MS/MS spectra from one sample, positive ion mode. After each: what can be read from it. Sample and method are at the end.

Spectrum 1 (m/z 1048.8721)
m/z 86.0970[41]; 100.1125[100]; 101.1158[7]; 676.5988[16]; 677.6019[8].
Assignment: Small ions: 100.1125 C6H14N+, 86.0970 C5H12N+. Possible markers: 86.0970 (leucine or isoleucine immonium). Observed at 700 s.

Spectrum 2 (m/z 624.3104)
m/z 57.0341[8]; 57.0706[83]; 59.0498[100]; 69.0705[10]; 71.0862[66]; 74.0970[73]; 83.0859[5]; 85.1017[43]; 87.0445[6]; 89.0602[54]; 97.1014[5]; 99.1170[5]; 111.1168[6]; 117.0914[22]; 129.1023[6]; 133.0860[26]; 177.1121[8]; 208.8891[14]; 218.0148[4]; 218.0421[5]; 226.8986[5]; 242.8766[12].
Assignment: Small ions: 133.0860 C6H13O3+, 129.1023 C6H13N2O+, 117.0914 C6H13O2+, 111.1168 C8H15+, 99.1170 C7H15+, 97.1014 C7H13+, 89.0602 C4H9O2+, 87.0445 C4H7O2+, 85.1017 C6H13+, 83.0859 C6H11+, 74.0970 C4H12N+, 71.0862 C5H11+, 69.0705 C5H9+, 57.0341 C3H5O+. Possible markers: 133.0860 (polyethylene glycol unit), 89.0602 (polyethylene glycol unit). Observed at 671 s.

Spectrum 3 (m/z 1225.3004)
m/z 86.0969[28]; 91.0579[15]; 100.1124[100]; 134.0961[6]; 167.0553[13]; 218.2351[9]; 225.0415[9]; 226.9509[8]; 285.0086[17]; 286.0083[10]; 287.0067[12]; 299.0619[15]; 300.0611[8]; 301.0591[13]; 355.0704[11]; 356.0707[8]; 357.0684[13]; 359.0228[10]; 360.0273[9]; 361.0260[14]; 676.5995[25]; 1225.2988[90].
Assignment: Small ions: 100.1124 C6H14N+, 86.0969 C5H12N+. Possible markers: 86.0969 (leucine or isoleucine immonium). Observed at 702 s.

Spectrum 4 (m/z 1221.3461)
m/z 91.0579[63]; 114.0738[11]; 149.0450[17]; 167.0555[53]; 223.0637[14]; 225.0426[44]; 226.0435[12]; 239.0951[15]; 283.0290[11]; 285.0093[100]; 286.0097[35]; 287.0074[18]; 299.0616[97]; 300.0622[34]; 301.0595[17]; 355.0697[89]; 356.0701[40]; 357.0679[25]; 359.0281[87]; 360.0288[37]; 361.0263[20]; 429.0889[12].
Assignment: Reads as siloxane background ion. Observed at 691 s.

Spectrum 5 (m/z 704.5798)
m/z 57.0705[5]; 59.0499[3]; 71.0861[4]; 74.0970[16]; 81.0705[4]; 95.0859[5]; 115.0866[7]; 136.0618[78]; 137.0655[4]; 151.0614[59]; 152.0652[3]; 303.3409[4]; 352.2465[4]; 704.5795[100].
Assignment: Likely the lipid Cer 41:2;O5 (C41H79NO6, [M+Na]+). This ion alone may not settle the call. Observed at 703 s.
Peak formulas, by exact mass: 704.5795 C41H79NNaO6+ (precursor); 352.2465 C18H35NNaO4+; 151.0614 C5H11O5+; 136.0618 C4H10NO4+; 95.0859 C7H11+; 81.0705 C6H9+; 74.0970 C4H12N+; 71.0861 C5H11+; 59.0499 C3H7O+; 57.0705 C4H9+

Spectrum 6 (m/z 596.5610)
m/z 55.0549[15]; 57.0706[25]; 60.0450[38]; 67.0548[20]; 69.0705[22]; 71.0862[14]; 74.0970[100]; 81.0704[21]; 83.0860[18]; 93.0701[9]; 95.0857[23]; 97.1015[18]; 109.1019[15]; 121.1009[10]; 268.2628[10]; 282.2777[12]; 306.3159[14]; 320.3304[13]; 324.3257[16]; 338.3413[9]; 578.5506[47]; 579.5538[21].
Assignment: Likely the lipid Cer 37:1;O3 (C37H73NO4, [M+H]+). Observed at 694 s.
Peak formulas, by exact mass: 306.3159 C21H40N+; 121.1009 C9H13+; 109.1019 C8H13+; 97.1015 C7H13+; 95.0857 C7H11+; 93.0701 C7H9+; 83.0860 C6H11+; 81.0704 C6H9+; 74.0970 C4H12N+; 71.0862 C5H11+; 69.0705 C5H9+; 67.0548 C5H7+; 60.0450 C2H6NO+; 57.0706 C4H9+; 55.0549 C4H7+

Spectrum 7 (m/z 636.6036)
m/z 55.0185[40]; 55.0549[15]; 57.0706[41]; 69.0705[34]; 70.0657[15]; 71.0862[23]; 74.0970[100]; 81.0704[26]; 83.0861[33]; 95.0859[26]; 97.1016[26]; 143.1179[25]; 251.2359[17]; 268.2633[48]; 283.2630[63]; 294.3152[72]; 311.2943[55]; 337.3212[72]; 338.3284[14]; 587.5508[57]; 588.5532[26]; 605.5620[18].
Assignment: Small ions: 97.1016 C7H13+, 95.0859 C7H11+, 83.0861 C6H11+, 81.0704 C6H9+, 74.0970 C4H12N+, 71.0862 C5H11+, 70.0657 C4H8N+, 69.0705 C5H9+. Possible markers: 70.0657 (proline immonium). Observed at 677 s.

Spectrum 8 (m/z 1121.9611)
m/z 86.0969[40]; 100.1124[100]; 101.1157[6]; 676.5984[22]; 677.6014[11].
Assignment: Small ions: 100.1124 C6H14N+, 86.0969 C5H12N+. Possible markers: 86.0969 (leucine or isoleucine immonium). Observed at 687 s.

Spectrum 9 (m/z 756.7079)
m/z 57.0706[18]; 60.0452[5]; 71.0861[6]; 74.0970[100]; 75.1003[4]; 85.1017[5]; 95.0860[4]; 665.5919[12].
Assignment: Tentative composition C46H94NO6+. Observed at 703 s.
Peak formulas, by exact mass: 95.0860 C7H11+; 85.1017 C6H13+; 74.0970 C4H12N+; 71.0861 C5H11+; 60.0452 C2H6NO+; 57.0706 C4H9+

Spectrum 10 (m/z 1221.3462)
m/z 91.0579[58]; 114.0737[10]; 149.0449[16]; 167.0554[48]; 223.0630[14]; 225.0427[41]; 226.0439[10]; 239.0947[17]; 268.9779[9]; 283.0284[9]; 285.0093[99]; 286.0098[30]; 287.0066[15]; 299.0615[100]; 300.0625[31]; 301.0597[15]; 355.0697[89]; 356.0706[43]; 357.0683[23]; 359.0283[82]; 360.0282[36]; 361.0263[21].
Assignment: Reads as siloxane background ion. Observed at 669 s.

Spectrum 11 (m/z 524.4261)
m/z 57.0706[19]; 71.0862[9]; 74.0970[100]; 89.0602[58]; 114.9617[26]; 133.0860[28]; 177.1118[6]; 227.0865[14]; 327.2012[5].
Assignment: Small ions: 133.0860 C6H13O3+, 89.0602 C4H9O2+, 74.0970 C4H12N+, 71.0862 C5H11+. Possible markers: 133.0860 (polyethylene glycol unit), 89.0602 (polyethylene glycol unit). Observed at 701 s.

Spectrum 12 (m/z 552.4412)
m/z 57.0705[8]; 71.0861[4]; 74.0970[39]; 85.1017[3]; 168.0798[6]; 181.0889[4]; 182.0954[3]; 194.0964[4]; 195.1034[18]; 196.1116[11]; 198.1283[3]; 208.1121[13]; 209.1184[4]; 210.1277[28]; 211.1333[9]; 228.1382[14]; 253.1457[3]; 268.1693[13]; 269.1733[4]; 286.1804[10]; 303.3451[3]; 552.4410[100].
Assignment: Small ions: 85.1017 C6H13+, 74.0970 C4H12N+, 71.0861 C5H11+, 57.0705 C4H9+. Observed at 703 s.

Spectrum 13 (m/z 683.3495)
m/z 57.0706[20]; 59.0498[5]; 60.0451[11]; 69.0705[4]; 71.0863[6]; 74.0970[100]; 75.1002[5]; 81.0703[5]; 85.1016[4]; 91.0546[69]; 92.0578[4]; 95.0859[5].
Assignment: Small ions: 95.0859 C7H11+, 91.0546 C7H7+, 74.0970 C4H12N+. Possible markers: 91.0546 (benzyl or tropylium). Observed at 688 s.

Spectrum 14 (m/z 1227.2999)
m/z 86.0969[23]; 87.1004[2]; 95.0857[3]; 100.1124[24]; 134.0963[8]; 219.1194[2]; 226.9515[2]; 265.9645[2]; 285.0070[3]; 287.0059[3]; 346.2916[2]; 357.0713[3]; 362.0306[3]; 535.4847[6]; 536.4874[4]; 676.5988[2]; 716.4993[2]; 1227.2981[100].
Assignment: Small ions: 100.1124 C6H14N+, 95.0857 C7H11+, 86.0969 C5H12N+. Possible markers: 86.0969 (leucine or isoleucine immonium). Observed at 691 s.

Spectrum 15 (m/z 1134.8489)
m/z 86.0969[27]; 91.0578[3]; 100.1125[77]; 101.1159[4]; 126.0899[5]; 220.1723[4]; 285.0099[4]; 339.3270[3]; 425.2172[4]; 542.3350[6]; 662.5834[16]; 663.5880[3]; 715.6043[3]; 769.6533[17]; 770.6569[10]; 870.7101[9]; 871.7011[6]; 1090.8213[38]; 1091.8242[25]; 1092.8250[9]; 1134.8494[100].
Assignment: Small ions: 100.1125 C6H14N+, 86.0969 C5H12N+. Possible markers: 86.0969 (leucine or isoleucine immonium). Observed at 704 s.

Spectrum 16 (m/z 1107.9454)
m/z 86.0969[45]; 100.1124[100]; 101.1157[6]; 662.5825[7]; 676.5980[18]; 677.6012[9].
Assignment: Small ions: 100.1124 C6H14N+, 86.0969 C5H12N+. Possible markers: 86.0969 (leucine or isoleucine immonium). Observed at 679 s.

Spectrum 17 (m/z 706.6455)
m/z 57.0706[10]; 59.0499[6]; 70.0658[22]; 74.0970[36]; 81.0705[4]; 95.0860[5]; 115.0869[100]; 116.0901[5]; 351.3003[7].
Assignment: Tentative formulas, best first: C43H84N3O4+ 0.50. Under C43H84N3O4+: fragments: 115.0869 C5H11N2O+, 95.0860 C7H11+, 81.0705 C6H9+, 74.0970 C4H12N+, 70.0658 C4H8N+, 59.0499 C3H7O+, 57.0706 C4H9+. Observed at 672 s.

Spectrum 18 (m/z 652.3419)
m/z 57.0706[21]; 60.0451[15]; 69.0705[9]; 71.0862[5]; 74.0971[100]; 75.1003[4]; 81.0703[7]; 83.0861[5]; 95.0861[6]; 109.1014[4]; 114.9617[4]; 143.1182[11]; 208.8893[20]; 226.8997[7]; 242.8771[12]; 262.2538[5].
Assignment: Small ions: 143.1182 C7H15N2O+, 95.0861 C7H11+, 83.0861 C6H11+, 81.0703 C6H9+, 74.0971 C4H12N+, 71.0862 C5H11+, 69.0705 C5H9+. Observed at 701 s.

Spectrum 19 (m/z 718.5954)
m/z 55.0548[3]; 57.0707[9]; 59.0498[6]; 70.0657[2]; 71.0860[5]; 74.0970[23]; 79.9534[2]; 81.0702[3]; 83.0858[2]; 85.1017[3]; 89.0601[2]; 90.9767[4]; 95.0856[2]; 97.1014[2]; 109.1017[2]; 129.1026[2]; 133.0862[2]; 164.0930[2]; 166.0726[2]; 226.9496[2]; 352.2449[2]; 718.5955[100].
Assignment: Small ions: 166.0726 C6H8N5O+, 133.0862 C6H13O3+, 129.1026 C6H13N2O+, 109.1017 C8H13+, 97.1014 C7H13+, 95.0856 C7H11+, 89.0601 C4H9O2+, 85.1017 C6H13+, 83.0858 C6H11+, 81.0702 C6H9+, 74.0970 C4H12N+, 71.0860 C5H11+, 70.0657 C4H8N+, 59.0498 C3H7O+, 55.0548 C4H7+. Observed at 699 s.

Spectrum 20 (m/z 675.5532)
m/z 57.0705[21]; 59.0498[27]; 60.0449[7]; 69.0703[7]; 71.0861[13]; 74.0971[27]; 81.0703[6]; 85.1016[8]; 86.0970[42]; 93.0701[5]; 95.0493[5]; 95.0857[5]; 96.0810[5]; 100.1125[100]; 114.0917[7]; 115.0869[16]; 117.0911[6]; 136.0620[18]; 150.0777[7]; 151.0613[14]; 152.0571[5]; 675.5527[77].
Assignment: Small ions: 150.0777 C6H8N5+, 136.0620 C5H6N5+, 117.0911 C6H13O2+, 115.0869 C5H11N2O+, 114.0917 C6H12NO+, 100.1125 C6H14N+, 95.0857 C7H11+, 95.0493 C6H7O+, 93.0701 C7H9+, 86.0970 C5H12N+, 85.1016 C6H13+, 81.0703 C6H9+, 74.0971 C4H12N+, 71.0861 C5H11+, 69.0703 C5H9+, 60.0449 C2H6NO+, 59.0498 C3H7O+, 57.0705 C4H9+. Possible markers: 136.0620 (protonated adenine), 86.0970 (leucine or isoleucine immonium). Observed at 693 s.

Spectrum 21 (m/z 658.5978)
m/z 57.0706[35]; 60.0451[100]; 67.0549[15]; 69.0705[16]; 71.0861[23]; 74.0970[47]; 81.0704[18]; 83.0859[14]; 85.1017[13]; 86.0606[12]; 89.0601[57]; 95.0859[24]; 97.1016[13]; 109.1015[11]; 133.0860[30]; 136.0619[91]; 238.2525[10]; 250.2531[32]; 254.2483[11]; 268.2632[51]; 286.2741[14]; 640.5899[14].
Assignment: Neutral losses: H2O to 640.5899. Small ions: 136.0619 C5H6N5+, 133.0860 C6H13O3+, 109.1015 C8H13+, 97.1016 C7H13+, 95.0859 C7H11+, 89.0601 C4H9O2+, 86.0606 C4H8NO+, 85.1017 C6H13+, 83.0859 C6H11+, 81.0704 C6H9+, 74.0970 C4H12N+, 71.0861 C5H11+, 69.0705 C5H9+, 67.0549 C5H7+, 60.0451 C2H6NO+. Possible markers: 136.0619 (protonated adenine), 133.0860 (polyethylene glycol unit), 89.0601 (polyethylene glycol unit). Observed at 697 s.

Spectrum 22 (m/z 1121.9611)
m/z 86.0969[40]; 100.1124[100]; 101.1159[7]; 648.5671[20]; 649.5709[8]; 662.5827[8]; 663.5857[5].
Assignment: Small ions: 100.1124 C6H14N+, 86.0969 C5H12N+. Possible markers: 86.0969 (leucine or isoleucine immonium). Observed at 664 s.

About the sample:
Source given for the study: environmental samples
Mass spectrometer: Q Exactive HF
Preparation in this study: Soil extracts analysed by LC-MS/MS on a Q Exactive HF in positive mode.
Setting: forest
Material: forest soil
Method: positive mode LC-MS/MS, Q Exactive HF
Title: Tuebingen Forest Soil Meta-Metabolome
